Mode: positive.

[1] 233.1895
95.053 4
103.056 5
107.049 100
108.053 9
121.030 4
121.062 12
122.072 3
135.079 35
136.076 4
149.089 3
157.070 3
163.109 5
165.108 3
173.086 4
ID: Ion formula probably C16H25O+. The call may need more than this one scan. Elutes at 450 s.

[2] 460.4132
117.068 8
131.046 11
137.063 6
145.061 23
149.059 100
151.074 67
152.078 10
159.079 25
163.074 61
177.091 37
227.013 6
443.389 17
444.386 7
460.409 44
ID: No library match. Formula: undetermined. Mass differences fit NH3 to 443.389. Small ions: 145.061 C5H9N2O3+. Elutes at 461 s.

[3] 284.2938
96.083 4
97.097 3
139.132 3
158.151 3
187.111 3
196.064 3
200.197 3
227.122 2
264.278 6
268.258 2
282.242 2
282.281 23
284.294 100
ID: Ion formula C18H38NO+; adduct and structure open. Elutes at 487 s.

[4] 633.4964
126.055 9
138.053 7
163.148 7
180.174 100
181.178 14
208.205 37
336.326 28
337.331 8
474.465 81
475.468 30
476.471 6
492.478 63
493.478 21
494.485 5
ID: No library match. Formula: undetermined. Mass differences fit C2H8NO4P to 492.478. Small ions: 163.148 C12H19+, 126.055 C6H8NO2+. Elutes at 499 s.

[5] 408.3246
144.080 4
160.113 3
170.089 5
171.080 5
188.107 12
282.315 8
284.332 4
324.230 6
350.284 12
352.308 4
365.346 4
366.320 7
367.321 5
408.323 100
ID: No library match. Formula candidates: C21H47NO4P+ 0.10. Small ions: 160.113 C11H14N+. Elutes at 520 s.

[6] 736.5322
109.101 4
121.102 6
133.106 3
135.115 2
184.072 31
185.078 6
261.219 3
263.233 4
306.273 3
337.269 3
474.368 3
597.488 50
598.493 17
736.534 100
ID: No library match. Formula: undetermined. Small ions: 121.102 C9H13+, 109.101 C8H13+. Elutes at 524 s.

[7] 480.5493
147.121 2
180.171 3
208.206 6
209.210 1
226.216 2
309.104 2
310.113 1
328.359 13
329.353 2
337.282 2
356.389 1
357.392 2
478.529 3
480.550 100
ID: Ion formula probably C33H70N+. Elutes at 530 s.

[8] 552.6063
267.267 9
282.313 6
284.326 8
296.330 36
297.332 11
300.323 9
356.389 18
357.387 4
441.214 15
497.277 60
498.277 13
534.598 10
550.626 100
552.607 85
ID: Peaks explained: 534.598 C37H76N+, 356.389 C23H50NO+. Ion formula probably C37H78NO+. Some main peaks are unassigned, so the spectrum may be mixed. Elutes at 540 s.

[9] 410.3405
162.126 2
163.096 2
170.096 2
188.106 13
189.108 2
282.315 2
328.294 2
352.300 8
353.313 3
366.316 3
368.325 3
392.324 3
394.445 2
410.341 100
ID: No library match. Formula candidates: C28H44NO+ 0.33. Elutes at 545 s.

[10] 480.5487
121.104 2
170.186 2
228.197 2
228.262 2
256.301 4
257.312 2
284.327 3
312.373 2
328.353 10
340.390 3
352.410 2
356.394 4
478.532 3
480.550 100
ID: Ion formula probably C33H70N+. Elutes at 564 s.

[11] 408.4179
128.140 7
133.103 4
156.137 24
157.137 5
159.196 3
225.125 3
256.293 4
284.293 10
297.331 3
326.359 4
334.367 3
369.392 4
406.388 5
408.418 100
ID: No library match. Formula: undetermined. Elutes at 572 s.

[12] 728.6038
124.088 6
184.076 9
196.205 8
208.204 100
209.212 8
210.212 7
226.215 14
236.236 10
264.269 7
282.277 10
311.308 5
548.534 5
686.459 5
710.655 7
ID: Fragment formulas: 264.269 C18H34N+, 184.076 C12H10NO+. Ion formula C42H82NO8+; adduct and structure open. Elutes at 574 s.

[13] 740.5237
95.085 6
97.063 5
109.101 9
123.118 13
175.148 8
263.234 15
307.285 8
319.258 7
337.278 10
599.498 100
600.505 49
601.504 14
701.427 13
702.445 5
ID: Probably PE 36:4, C41H74NO8P, as [M+H]+. Another ion of the same compound would help confirm this. Elutes at 596 s.

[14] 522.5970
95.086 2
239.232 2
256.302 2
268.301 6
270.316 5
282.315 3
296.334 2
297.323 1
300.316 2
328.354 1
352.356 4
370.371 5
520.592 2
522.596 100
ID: Fragment formulas: 282.315 C19H40N+, 270.316 C18H40N+, 268.301 C18H38N+. Ion formula probably C36H76N+. Elutes at 631 s.

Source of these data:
Organism: Trachymyrmex septentrionalis
MS platform: maXis
Material: ants
Method: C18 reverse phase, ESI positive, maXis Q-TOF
Extract: dichloromethane-methanol 2:1
Project: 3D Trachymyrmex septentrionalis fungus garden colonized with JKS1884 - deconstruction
